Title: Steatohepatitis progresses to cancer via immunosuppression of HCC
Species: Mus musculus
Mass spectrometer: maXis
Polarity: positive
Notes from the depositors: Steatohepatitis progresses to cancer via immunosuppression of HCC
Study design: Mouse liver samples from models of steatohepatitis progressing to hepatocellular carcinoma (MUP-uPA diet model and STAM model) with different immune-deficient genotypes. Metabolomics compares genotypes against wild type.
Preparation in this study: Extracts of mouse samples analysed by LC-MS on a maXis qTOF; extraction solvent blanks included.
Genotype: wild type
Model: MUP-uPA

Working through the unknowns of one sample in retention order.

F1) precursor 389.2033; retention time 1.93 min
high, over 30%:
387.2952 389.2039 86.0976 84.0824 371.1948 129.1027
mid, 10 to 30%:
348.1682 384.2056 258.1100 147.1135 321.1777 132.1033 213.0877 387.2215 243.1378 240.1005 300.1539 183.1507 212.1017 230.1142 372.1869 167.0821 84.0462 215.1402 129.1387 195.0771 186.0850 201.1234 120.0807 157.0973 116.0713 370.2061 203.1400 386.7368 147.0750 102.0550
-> Ion C16H29N4O7+, likely [M+H]+ of C16H28N4O7; structure open. (p = 0.71).
Annotated peaks: 389.2039 = C16H29N4O7+ precursor | 371.1948 = C16H27N4O6+ (loss of H2O) | 321.1777 = C12H25N4O6+ (loss of C4H4O) | 258.1100 = C10H16N3O5+ | 243.1378 = C14H17N3O+• | 230.1142 = C9H16N3O4+ | 215.1402 = C10H19N2O3+ | 213.0877 = C9H13N2O4+ | 203.1400 = C9H19N2O3+ | 201.1234 = C9H17N2O3+ | 195.0771 = C9H11N2O3+ | 183.1507 = C10H19N2O+ | 167.0821 = C8H11N2O2+ | 157.0973 = C7H13N2O2+ | 147.1135 = C6H15N2O2+ | 132.1033 = C6H14NO2+ | 129.1387 = C7H17N2+ | 129.1027 = C6H13N2O+ | 120.0807 = C8H10N+ | 116.0713 = C5H10NO2+ | 102.0550 = C4H8NO2+ | 86.0976 = C5H12N+

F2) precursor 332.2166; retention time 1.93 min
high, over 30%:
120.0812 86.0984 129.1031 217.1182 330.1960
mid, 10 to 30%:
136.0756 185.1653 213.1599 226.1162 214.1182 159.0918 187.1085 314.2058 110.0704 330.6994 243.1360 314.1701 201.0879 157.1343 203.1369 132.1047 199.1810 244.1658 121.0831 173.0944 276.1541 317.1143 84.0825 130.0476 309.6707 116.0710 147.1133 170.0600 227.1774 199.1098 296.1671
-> Precursor loses H2O to 314.2058, C4H8 to 276.1541. Small ions: 159.0918 C10H11N2+, 147.1133 C6H15N2O2+, 129.1031 C6H13N2O+, 120.0812 C8H10N+, 116.0710 C5H10NO2+. Commonly read as 159.0918 (tryptophan immonium), 120.0812 (phenylalanine immonium), though other structures fit.

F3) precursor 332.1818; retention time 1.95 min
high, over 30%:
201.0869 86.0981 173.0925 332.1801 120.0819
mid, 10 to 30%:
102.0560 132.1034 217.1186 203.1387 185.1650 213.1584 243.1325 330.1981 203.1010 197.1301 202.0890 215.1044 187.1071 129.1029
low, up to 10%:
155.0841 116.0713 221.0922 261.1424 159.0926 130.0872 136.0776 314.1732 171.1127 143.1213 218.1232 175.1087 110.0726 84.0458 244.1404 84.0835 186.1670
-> Precursor loses C5H7NO3 to 203.1387, C8H13NO5 to 129.1029. Small ions: 173.0925 C7H13N2O3+, 159.0926 C10H11N2+, 129.1029 C6H13N2O+, 116.0713 C5H10NO2+.

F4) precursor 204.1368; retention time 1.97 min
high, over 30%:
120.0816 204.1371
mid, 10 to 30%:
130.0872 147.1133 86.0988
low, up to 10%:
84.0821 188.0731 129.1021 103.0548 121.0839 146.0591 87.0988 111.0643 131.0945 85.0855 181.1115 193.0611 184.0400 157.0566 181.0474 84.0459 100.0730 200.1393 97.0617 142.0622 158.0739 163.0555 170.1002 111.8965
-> Small ions: 130.0872 C6H12NO2+.

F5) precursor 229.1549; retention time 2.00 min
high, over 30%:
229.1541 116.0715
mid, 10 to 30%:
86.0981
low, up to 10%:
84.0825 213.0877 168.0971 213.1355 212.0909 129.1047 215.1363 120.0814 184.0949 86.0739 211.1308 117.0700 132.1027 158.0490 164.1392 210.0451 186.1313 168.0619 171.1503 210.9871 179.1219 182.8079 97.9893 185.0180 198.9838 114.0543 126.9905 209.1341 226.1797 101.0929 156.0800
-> Ion C11H21N2O3+, likely [M+H]+ of C11H20N2O3; structure open. Class: Carboxylic acids and derivatives. A better scan would help confirm this. (p = 0.92).
Annotated peaks: 229.1541 = C11H21N2O3+ precursor | 116.0715 = C5H10NO2+

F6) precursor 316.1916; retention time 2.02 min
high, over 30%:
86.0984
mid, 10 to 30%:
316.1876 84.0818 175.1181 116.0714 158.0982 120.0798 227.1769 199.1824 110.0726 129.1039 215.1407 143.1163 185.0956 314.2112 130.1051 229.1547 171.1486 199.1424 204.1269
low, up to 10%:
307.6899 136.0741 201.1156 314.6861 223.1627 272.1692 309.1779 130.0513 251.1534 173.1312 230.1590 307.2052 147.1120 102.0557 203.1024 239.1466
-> Small ions: 116.0714 C5H10NO2+, 102.0557 C4H8NO2+.

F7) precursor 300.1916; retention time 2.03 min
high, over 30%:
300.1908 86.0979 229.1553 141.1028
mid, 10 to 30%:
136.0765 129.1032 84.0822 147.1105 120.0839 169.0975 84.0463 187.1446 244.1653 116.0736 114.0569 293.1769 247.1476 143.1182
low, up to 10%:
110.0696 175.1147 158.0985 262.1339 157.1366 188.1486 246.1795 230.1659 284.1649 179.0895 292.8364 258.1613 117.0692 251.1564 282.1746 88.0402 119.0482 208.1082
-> Small ions: 169.0975 C8H13N2O2+, 143.1182 C7H15N2O+, 141.1028 C7H13N2O+, 136.0765 C8H10NO+. Commonly read as 136.0765 (tyrosine immonium), though other structures fit.

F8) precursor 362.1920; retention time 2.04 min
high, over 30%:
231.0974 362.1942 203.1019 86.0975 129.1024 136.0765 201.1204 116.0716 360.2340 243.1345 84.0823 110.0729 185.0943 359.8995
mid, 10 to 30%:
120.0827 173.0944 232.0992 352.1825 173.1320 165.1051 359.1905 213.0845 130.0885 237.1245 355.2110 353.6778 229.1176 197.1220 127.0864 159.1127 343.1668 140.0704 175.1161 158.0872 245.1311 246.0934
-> Ion formula C15H28N3O7+; adduct and structure open. A better scan would help confirm this.

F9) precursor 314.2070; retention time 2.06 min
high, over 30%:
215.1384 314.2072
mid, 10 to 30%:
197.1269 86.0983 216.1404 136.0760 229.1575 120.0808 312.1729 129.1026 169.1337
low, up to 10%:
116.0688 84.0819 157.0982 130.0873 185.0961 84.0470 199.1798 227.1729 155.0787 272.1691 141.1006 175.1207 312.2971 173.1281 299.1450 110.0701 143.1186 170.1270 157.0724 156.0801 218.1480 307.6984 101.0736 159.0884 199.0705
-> Best ion formula, uncertain: C15H28N3O4+. A better scan would help confirm this.

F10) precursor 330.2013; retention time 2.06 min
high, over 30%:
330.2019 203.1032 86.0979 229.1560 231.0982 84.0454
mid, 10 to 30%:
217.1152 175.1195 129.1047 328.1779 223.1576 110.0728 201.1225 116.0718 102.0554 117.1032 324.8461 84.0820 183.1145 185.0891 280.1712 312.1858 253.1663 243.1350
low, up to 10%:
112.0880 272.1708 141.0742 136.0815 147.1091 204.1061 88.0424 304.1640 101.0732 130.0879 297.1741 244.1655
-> Best ion formula, uncertain: C15H28N3O5+. A better scan would help confirm this.

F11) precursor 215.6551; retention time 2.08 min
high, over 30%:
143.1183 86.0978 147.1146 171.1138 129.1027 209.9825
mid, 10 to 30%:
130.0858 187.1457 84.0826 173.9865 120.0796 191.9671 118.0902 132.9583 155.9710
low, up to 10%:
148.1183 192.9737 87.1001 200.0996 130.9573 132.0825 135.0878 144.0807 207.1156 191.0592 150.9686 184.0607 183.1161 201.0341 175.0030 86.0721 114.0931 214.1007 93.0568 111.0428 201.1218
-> Unknown.

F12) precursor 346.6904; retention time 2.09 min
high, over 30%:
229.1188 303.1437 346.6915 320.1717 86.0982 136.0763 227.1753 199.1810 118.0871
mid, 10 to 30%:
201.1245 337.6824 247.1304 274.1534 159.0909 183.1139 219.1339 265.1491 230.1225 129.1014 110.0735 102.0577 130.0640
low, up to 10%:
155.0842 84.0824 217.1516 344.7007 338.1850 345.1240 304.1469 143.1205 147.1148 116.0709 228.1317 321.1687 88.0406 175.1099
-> Small ions: 136.0763 C8H10NO+, 118.0871 C5H12NO2+, 116.0709 C5H10NO2+. Commonly read as 136.0763 (tyrosine immonium), though other structures fit.

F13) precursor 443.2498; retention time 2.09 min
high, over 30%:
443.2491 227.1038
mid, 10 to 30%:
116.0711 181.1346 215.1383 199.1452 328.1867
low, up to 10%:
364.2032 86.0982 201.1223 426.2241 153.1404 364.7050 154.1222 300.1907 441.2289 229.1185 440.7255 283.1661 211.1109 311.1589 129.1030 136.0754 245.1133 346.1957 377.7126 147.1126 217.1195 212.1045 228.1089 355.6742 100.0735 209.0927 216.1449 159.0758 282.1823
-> Ion C20H35N4O7+, likely [M+H]+ of C20H34N4O7; structure open. (p = 0.78).
Annotated peaks: 443.2491 = C20H35N4O7+ precursor | 426.2241 = C20H32N3O7+ (loss of NH3) | 328.1867 = C15H26N3O5+ | 283.1661 = C14H23N2O4+ | 282.1823 = C14H24N3O3+ | 245.1133 = C10H17N2O5+ | 229.1185 = C10H17N2O4+ | 227.1038 = C10H15N2O4+ | 217.1195 = C9H17N2O4+ | 212.1045 = C9H14N3O3+ | 211.1109 = C13H13N3+• | 209.0927 = C10H13N2O3+ | 199.1452 = C10H19N2O2+ | 181.1346 = C10H17N2O+ | 147.1126 = C6H15N2O2+ | 136.0754 = C8H10NO+ | 129.1030 = C6H13N2O+ | 116.0711 = C5H10NO2+

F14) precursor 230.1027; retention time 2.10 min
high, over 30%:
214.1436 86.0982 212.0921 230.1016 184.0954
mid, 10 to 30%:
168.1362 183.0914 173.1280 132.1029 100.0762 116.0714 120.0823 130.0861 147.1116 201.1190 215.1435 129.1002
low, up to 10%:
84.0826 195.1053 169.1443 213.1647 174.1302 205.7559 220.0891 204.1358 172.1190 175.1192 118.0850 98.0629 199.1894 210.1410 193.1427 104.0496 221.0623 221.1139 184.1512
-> Best ion formula, uncertain: C10H16NO5+. A better scan would help confirm this. Much of the strong signal is not assigned to this ion.

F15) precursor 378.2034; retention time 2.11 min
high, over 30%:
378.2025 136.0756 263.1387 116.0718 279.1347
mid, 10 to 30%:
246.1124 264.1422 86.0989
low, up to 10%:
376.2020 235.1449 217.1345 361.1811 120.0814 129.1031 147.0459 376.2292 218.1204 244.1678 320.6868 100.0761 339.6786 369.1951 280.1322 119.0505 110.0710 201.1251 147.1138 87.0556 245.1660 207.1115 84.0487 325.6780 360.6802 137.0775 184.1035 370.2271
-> [M+H]+ of C19H27N3O5; a weak lead is Val-Tyr-Pro, CC(C)C(N)C(=O)NC(Cc1ccc(O)cc1)C(=O)N1CCCC1C(=O)O or something close to it. Class: Carboxylic acids and derivatives. (p = 0.52).
Structure candidates for C19H27N3O5 [M+H]+, most likely first: Val-Tyr-Pro, CC(C)C(N)C(=O)NC(Cc1ccc(O)cc1)C(=O)N1CCCC1C(=O)O 13% | NCCCCC(=O)NC(Cc1ccc(O)cc1)C(=O)N1CCCC1C(=O)O (in silico) 11% | Tyr-Val-Pro, CC(C)C(NC(=O)C(N)Cc1ccc(O)cc1)C(=O)N1CCCC1C(=O)O 7% | something else 69%
Annotated peaks: 378.2025 = C19H28N3O5+ precursor | 279.1347 = C14H19N2O4+ (loss of C5H9NO) | 246.1124 = C14H16NO3+ | 245.1660 = C15H21N2O+ | 235.1449 = C13H19N2O2+ | 217.1345 = C13H17N2O+ | 147.1138 = C6H15N2O2+ | 136.0756 = C8H10NO+ | 129.1031 = C6H13N2O+ | 120.0814 = C8H10N+ | 119.0505 = C8H7O+ | 116.0718 = C5H10NO2+ | 110.0710 = C5H8N3+ | 100.0761 = C5H10NO+ | 87.0556 = C3H7N2O+

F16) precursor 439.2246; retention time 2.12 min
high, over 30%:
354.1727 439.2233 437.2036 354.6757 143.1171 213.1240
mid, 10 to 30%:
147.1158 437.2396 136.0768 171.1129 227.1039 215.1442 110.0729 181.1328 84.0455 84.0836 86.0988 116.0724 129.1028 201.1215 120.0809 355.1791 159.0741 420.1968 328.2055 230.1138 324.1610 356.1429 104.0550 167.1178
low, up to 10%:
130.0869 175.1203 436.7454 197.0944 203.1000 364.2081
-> Small ions: 130.0869 C6H12NO2+, 129.1028 C6H13N2O+, 120.0809 C8H10N+.
